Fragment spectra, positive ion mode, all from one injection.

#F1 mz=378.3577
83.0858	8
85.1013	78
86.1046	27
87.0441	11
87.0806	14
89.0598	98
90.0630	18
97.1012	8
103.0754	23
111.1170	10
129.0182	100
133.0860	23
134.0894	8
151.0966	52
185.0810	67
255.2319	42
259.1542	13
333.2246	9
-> Best ion formula, uncertain: C21H48NO4+. Class: Organooxygen compounds. Estimated probability 0.89. Retention time: 11.1 min.

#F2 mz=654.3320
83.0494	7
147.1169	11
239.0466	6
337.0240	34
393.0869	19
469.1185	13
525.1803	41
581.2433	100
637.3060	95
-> Mass differences fit NH3 to 637.3060. Tentatively CC(C)(C)c1ccc(OP2(=O)OCC3(CO2)COP(=O)(Oc2ccc(C(C)(C)C)cc2C(C)(C)C)OC3)c(C(C)(C)C)c1 (C33H50O8P2, [M+NH4]+). Estimated probability 0.66. Retention time: 11.1 min.
Possible structures for C33H50O8P2 [M+NH4]+ (probability): CC(C)(C)c1ccc(OP2(=O)OCC3(CO2)COP(=O)(Oc2ccc(C(C)(C)C)cc2C(C)(C)C)OC3)c(C(C)(C)C)c1: 0.66; not listed: 0.34

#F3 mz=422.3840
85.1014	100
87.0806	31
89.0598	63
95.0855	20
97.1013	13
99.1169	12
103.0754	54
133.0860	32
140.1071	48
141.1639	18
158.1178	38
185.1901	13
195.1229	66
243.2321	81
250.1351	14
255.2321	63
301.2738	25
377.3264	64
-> Mass differences fit C2H7N to 377.3264. Best ion formula, uncertain: C23H52NO5+. A better scan would help confirm this. Estimated probability 0.69. Retention time: 11.1 min.

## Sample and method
Source given for the study: environmental samples
Instrument: Q Exactive
Study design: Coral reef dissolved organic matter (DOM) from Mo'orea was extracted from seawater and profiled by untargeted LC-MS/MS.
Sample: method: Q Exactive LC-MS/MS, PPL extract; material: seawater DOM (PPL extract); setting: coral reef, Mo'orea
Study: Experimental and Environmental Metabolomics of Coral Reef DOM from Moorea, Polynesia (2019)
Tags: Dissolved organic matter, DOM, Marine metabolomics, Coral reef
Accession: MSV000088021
